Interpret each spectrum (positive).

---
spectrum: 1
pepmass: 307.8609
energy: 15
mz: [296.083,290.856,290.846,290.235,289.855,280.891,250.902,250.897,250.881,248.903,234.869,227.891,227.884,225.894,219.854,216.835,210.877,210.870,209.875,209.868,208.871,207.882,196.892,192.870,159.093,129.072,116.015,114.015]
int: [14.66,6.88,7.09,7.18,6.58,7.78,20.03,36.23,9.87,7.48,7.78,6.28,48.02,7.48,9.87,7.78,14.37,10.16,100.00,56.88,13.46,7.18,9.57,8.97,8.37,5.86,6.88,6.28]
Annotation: Likely inorganic or metal-containing ion. A better scan would help confirm this. (p = 0.78) The spectrum may be mixed. RT = 1155 s

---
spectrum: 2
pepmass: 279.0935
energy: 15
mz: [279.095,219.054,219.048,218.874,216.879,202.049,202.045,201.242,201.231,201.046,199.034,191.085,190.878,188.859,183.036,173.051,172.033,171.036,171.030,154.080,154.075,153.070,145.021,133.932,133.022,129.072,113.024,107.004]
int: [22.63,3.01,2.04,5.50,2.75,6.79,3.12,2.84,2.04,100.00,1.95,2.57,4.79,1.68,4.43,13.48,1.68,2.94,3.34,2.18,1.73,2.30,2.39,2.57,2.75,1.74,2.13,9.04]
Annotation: Best ion formula, uncertain: C18H16OP+. A better scan would help confirm this. RT = 1150 s

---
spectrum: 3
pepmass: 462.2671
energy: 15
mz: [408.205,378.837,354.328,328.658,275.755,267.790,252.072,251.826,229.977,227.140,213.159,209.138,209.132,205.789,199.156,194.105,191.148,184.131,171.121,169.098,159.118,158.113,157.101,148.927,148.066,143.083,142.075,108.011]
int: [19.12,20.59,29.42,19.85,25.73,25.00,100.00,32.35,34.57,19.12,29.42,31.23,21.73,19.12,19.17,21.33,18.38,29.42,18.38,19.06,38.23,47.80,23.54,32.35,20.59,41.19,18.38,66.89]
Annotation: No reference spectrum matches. No formula scored well. By mass alone: 169.098 C8H13N2O2+, 159.118 C12H15+, 157.101 C12H13+. The spectrum may be mixed. RT = 1136 s

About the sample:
MS platform: Waters SYNAPT G2-S
